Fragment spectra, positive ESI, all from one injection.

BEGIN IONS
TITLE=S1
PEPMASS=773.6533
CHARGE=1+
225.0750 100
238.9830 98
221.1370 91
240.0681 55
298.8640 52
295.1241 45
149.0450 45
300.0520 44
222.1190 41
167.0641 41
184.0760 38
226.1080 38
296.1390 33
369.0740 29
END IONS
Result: Tentative composition C44H90N2O6P+. It comes off at 32.2 min.

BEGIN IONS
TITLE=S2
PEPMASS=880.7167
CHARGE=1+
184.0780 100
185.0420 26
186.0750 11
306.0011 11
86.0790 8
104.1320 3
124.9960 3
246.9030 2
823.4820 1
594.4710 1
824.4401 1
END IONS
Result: Tentative composition C52H99NO7P+. Much of the strong signal is not assigned to this ion. It comes off at 32.2 min.

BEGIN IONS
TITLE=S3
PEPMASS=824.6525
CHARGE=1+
184.0271 100 C8H9O3P+•
767.6511 13
643.6080 5
185.0010 4
124.9060 3
104.0831 2
685.4510 2
185.9970 2
70.9931 1
264.1010 1
400.9921 1
808.7510 1
407.3260 1
621.6971 1
END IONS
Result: Ion C48H91NO7P+, likely [M+H]+ of C48H90NO7P; structure open. A better scan would help confirm this. Estimated probability 0.71. It comes off at 32.2 min.

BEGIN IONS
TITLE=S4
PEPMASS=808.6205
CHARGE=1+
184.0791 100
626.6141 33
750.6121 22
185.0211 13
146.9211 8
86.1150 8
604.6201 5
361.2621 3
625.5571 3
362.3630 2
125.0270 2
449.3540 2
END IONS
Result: Tentative composition C47H87NO7P+. A better scan would help confirm this. Much of the strong signal is not assigned to this ion. It comes off at 32.2 min.

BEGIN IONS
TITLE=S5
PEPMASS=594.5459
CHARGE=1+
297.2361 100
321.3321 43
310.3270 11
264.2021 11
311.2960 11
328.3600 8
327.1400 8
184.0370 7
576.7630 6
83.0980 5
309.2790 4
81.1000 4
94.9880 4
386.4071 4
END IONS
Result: Tentative composition C37H72NO4+. Much of the strong signal is not assigned to this ion. It comes off at 32.2 min.

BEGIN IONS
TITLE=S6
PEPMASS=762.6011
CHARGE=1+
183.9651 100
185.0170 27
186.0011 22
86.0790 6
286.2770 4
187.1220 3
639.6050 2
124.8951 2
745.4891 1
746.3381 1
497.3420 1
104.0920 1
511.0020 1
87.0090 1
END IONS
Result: Tentative composition C42H85NO8P+. It comes off at 32.2 min.

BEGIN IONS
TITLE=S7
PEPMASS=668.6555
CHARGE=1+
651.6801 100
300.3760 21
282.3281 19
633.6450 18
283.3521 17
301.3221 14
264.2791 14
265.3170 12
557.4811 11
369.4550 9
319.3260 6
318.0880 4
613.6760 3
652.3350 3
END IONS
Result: Tentative composition C42H86NO4+. Much of the strong signal is not assigned to this ion. It comes off at 32.2 min.

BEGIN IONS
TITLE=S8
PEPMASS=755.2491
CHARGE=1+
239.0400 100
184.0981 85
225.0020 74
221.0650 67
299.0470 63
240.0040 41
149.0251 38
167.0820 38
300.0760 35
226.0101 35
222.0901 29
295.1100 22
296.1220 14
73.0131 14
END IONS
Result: Likely siloxane background ion. A better scan would help confirm this. Estimated probability 0.93. It comes off at 32.2 min.

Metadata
Source: Homo sapiens
Mass spectrometer: Orbitrap Eclipse
Study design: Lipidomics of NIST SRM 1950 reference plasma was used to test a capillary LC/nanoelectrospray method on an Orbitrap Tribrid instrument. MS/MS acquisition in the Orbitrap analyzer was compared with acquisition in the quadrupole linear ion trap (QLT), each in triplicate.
Method: MS/MS in quadrupole linear ion trap
Material: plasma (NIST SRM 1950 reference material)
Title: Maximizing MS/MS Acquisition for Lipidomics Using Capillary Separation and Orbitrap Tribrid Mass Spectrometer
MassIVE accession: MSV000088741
